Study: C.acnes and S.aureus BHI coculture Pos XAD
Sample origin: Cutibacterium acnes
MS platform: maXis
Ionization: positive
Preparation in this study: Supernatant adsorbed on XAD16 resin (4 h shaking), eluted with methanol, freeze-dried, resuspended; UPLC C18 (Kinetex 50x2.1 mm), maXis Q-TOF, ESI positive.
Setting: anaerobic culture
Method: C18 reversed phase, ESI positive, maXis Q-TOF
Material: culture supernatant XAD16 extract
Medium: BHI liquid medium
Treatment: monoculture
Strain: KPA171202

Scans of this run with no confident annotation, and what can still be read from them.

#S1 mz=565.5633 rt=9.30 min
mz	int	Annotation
138.0541	27
229.1527	29
245.1239	43
249.1919	27
278.0813	31
281.2935	180	C18H37N2+
282.2788	831	C18H36NO+
283.2776	185
299.3092	119
300.3096	36
309.3289	80
310.3090	999	C20H40NO+
311.3109	170
327.3386	148
561.3988	30
562.3975	58
563.3989	33
565.5714	33	C36H73N2O2+ precursor
Result: [M+H]+ of C36H72N2O2; probably N-[2-(hexadecanoylamino)ethyl]octadecanamide, CCCCCCCCCCCCCCCCCC(=O)NCCNC(=O)CCCCCCCCCCCCCCC or a near isomer. Likely class: Fatty Acyls. A better scan would help confirm this.
Structure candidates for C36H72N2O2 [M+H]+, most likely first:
  N-[2-(hexadecanoylamino)ethyl]octadecanamide, CCCCCCCCCCCCCCCCCC(=O)NCCNC(=O)CCCCCCCCCCCCCCC 0.74
  other 0.26

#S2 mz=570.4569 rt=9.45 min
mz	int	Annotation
131.0700	22
132.1018	27
133.0856	999	C6H13O3+
134.0896	114
177.1108	418	C8H17O4+
178.1129	47
195.1218	45	C8H19O5+
221.1380	70	C10H21O5+
239.1443	49
265.1619	41
283.1776	61
283.2795	23
311.3137	30
327.1987	116
328.2032	28
371.2264	454	C16H35O9+ loss of C13H29N
372.2340	97
568.1879	23
Result: Likely formula C29H60O9 ([M+NH4]+, ion C29H64NO9+). Likely class: Organooxygen compounds.
Structure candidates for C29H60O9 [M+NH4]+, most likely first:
  CCCCCCCCCCCC(C)OCCOCCOCCOCCOCCOCCOCCOCCO 0.27
  CCCCCCCCCCCCCOCCOCCOCCOCCOCCOCCOCCOCCO 0.18
  other 0.55

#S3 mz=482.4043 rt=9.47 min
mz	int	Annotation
116.0697	46
133.0616	61
133.0858	999
134.0898	82
151.0969	47	C6H15O4+
177.1110	391
178.1169	48
195.1206	237
207.0648	33
222.1178	33
239.1113	35
239.1511	154
240.1617	30
246.0717	37
283.1751	999	C12H27O7+ loss of C13H29N
284.1757	154
434.1907	45
454.8488	32
Result: Likely formula C25H52O7 ([M+NH4]+, ion C25H56NO7+). Likely class: Organooxygen compounds.
Structure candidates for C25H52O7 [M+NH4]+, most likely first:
  CCCCCCCCCCCCCOCCOCCOCCOCCOCCOCCO 0.24
  CCCCCCCCCCCC(C)OCCOCCOCCOCCOCCOCCO (in silico) 0.08
  other 0.68

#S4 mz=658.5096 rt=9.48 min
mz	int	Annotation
133.0852	999	C6H13O3+
134.0874	66
175.0945	52
177.1120	428	C8H17O4+
178.1200	53
221.1374	177	C10H21O5+
239.1475	50	C10H23O6+
245.1048	56
265.1658	83
283.1741	140	C12H27O7+
327.1967	76
371.2247	48
415.2504	93
459.2766	479
460.2840	136
655.2819	59
656.2955	58
656.3560	50
Result: Tentative composition C33H72NO11+. A better scan would help confirm this.
Structure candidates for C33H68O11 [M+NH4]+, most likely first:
  C13-Alcohol-10-ethoxylate, CCCCCCCCCCCCCOCCOCCOCCOCCOCCOCCOCCOCCOCCOCCO 0.19
  other 0.81

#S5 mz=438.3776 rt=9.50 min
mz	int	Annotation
130.0489	45
133.0859	905
134.0828	48
151.0961	61	C6H15O4+
175.9656	53
177.1121	167
184.1514	46
195.1213	271	C8H19O5+
196.1242	52
207.0333	53
207.1150	73
211.1396	65
222.0598	45
237.1208	48
239.1479	999	C10H23O6+ loss of C13H29N
240.1406	60
250.1574	62
305.0782	45
Result: Likely formula C23H48O6 ([M+NH4]+, ion C23H52NO6+). Likely class: Organooxygen compounds.
Structure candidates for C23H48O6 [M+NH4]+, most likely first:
  2-[2-[2-[2-(2-tridecoxyethoxy)ethoxy]ethoxy]ethoxy]ethanol, CCCCCCCCCCCCCOCCOCCOCCOCCOCCO 0.13
  CCCCCCCCCCCC(C)OCCOCCOCCOCCOCCO (in silico) 0.12
  other 0.75

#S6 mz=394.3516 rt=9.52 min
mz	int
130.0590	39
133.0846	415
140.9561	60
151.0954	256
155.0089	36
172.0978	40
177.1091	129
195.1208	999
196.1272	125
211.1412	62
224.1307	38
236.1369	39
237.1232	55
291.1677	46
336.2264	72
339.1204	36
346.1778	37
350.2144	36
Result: Tentative composition C21H48NO5+. A better scan would help confirm this.

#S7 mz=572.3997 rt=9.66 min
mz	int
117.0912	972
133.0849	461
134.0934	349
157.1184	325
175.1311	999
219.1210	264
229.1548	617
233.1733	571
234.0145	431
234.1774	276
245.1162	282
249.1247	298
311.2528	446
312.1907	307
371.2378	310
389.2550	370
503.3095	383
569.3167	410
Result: Tentative composition C27H58NO11+. This spectrum alone may not be enough to confirm it.

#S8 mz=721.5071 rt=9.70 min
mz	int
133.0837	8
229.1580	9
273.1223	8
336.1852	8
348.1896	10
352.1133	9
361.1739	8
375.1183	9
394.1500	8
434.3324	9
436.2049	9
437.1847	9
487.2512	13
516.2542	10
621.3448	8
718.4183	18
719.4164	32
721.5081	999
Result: Tentative composition C36H74NaO12+. Another ion of the same compound would help confirm this.

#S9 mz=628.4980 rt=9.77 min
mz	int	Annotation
131.0676	87
133.0850	999	C6H13O3+
177.0683	60
177.1118	401	C8H17O4+
184.1448	52
221.1403	131	C13H19NO2+•
229.1493	66
265.1587	60	C19H21O+
270.1436	63
283.1782	59
286.0141	71
303.1085	114
304.1078	53
371.2292	123
402.2102	56
415.2500	394
416.2579	115
480.1740	61
Result: Likely formula C32H66O10 ([M+NH4]+, ion C32H70NO10+). Likely class: Organooxygen compounds.
Structure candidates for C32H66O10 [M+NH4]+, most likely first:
  CCCCCCCCCCCCCCOCCOCCOCCOCCOCCOCCOCCOCCOCCO 0.51
  other 0.49

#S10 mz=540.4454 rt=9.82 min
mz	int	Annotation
133.0855	999
177.1122	396
178.1145	47
221.1389	53
239.1479	140	C10H23O6+
256.2619	776	C16H34NO+
257.2669	178
281.2941	63
282.2769	250
283.1753	73	C12H27O7+
283.2630	357	C18H35O2+
284.2943	389	C18H38NO+
285.2955	77
302.3040	73	C18H40NO2+
311.2925	437
312.2989	55
327.1989	536
328.1966	85	C13H30NO8+
Result: Tentative composition C28H62NO8+.

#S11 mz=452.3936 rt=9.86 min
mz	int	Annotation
100.0225	186
107.0722	52
112.0792	49
133.0863	783
151.0958	141	C6H15O4+
155.1179	77
177.1137	238
189.0155	52
195.1222	230	C8H19O5+
206.0628	142
209.1312	58
213.1041	205
233.0932	51
239.1486	999	C10H23O6+
247.0850	51
259.1137	121
280.1447	124
293.0947	100
Result: Likely formula C24H50O6 ([M+NH4]+, ion C24H54NO6+).
Structure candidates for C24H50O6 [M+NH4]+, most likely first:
  CCCCCCCCCCCCCCOCCOCCOCCOCCOCCO 0.13
  CCCCCCCCCCCCC(C)OCCOCCOCCOCCOCCO (in silico) 0.09
  other 0.78

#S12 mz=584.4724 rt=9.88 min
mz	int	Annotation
133.0855	999	C6H13O3+
134.0890	50
135.0898	42
177.1111	598	C8H17O4+
178.1136	107
195.1218	60	C8H19O5+
221.1411	85
234.0169	50
239.1456	74
265.1590	42
283.1715	81
309.1941	45
325.2595	54
326.2081	52
327.1995	192	C14H31O8+
328.2066	92
371.2276	623	C16H35O9+
372.2305	159
Result: Tentative composition C30H66NO9+. Likely class: Organooxygen compounds.
Structure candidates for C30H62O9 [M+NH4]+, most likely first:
  CCCCCCCCCCCCCCOCCOCCOCCOCCOCCOCCOCCOCCO 0.47
  other 0.53

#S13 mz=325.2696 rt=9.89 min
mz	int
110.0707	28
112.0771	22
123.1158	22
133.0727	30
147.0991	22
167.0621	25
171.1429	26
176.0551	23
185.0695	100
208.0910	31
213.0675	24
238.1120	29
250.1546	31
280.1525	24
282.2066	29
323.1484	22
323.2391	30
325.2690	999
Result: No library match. No confident formula. By mass alone: 123.1158 C9H15+, 110.0707 C5H8N3+.

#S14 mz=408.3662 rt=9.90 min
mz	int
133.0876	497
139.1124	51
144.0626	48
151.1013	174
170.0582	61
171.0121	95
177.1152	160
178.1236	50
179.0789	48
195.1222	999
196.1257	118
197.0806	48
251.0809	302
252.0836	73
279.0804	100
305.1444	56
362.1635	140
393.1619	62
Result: Tentative composition C22H50NO5+. A better scan would help confirm this.

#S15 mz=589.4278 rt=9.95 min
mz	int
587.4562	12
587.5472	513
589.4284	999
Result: Tentative composition C30H62NaO9+. Another ion of the same compound would help confirm this.

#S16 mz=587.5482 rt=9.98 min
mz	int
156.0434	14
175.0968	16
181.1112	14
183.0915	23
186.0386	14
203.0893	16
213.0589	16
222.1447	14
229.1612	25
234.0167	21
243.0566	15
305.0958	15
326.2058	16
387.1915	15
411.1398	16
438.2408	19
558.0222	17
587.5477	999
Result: The ion is C36H72N2NaO2+. Another ion of the same compound would help confirm this.

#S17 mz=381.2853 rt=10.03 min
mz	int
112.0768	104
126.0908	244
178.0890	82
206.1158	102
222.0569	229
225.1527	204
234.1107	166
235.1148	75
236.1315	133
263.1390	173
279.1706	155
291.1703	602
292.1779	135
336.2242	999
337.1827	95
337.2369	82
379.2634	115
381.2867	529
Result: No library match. No confident formula. By mass alone: 126.0908 C7H12NO+.

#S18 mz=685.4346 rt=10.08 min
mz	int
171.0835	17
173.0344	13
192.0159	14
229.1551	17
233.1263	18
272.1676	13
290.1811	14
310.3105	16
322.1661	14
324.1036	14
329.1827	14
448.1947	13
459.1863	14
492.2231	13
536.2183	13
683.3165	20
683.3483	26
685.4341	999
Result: The ion is C42H63NaO4P+. Another ion of the same compound would help confirm this.

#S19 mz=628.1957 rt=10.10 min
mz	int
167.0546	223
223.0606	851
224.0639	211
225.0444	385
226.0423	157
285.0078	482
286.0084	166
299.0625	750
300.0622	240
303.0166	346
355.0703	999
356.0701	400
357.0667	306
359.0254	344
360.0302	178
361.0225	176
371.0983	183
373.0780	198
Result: Reads as siloxane background ion.

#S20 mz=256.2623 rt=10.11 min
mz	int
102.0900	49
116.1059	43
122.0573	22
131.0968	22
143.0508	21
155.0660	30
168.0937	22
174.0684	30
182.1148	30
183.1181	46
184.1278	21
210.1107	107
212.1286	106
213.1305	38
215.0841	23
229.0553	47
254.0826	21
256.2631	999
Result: The ion is C16H34NO+. A better scan would help confirm this.

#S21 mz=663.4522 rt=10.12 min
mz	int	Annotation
188.0974	35
203.0981	40
363.1689	34
383.1379	98
384.1482	40
439.2022	300	C26H32O4P+
440.1993	120
495.1927	35
495.2647	999	C30H40O4P+ loss of C12H24
496.2654	346
551.3271	330	C34H48O4P+ loss of C8H16
552.3322	154
553.3358	51
554.3439	36
607.3855	207
608.3923	67
661.4236	34
663.4510	75	C42H64O4P+ precursor
Result: Likely Tris(2,4-di-tert-butylphenyl)phosphate, CC(C)(C)c1ccc(OP(=O)(Oc2ccc(C(C)(C)C)cc2C(C)(C)C)Oc2ccc(C(C)(C)C)cc2C(C)(C)C)c(C(C)(C)C)c1 (C42H63O4P, [M+H]+). Likely class: Organic phosphoric acids and derivatives.
Structure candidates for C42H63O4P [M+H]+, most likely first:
  Tris(2,4-di-tert-butylphenyl)phosphate, CC(C)(C)c1ccc(OP(=O)(Oc2ccc(C(C)(C)C)cc2C(C)(C)C)Oc2ccc(C(C)(C)C)cc2C(C)(C)C)c(C(C)(C)C)c1 0.82
  other 0.18

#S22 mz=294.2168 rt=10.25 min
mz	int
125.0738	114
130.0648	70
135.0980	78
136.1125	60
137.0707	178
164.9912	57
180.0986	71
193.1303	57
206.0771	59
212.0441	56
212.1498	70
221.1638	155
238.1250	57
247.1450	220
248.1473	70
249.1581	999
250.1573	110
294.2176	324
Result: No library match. No confident formula. Neutral losses: C2H7N to 249.1581. By mass alone: 137.0707 C7H9N2O+.

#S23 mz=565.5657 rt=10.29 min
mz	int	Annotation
100.0245	52
182.0604	32
229.1485	40
261.1448	47
267.1146	35
281.2936	56	C18H37N2+
282.2779	931	C18H36NO+
283.2810	139
299.3077	112
309.3276	109
310.3090	999	C20H40NO+
311.2834	34
311.3103	129
327.3347	53
328.3398	33
420.3409	35
429.2761	32
563.3698	33
Result: [M+H]+ of C36H72N2O2; a weak lead is N-[2-(hexadecanoylamino)ethyl]octadecanamide, CCCCCCCCCCCCCCCCCC(=O)NCCNC(=O)CCCCCCCCCCCCCCC or something close to it. A better scan would help confirm this.
Structure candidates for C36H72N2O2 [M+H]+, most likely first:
  N-[2-(hexadecanoylamino)ethyl]octadecanamide, CCCCCCCCCCCCCCCCCC(=O)NCCNC(=O)CCCCCCCCCCCCCCC 0.60
  other 0.40

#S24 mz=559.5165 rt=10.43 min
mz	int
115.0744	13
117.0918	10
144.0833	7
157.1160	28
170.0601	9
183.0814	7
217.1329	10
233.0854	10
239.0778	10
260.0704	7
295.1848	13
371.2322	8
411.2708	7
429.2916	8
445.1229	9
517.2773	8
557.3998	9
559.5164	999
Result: The ion is C34H68N2NaO2+. Another ion of the same compound would help confirm this.

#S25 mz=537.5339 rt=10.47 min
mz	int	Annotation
281.2936	133	C18H37N2+
282.2782	999	C18H36NO+
283.2814	215
299.3049	124	C18H39N2O+
300.3086	32
Result: [M+H]+ of C34H68N2O2; a weak lead is N-[2-(hexadecanoylamino)ethyl]hexadecanamide, CCCCCCCCCCCCCCCC(=O)NCCNC(=O)CCCCCCCCCCCCCCC or something close to it. Likely class: Fatty Acyls.
Structure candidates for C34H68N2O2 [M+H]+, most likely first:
  N-[2-(hexadecanoylamino)ethyl]hexadecanamide, CCCCCCCCCCCCCCCC(=O)NCCNC(=O)CCCCCCCCCCCCCCC 0.68
  other 0.32
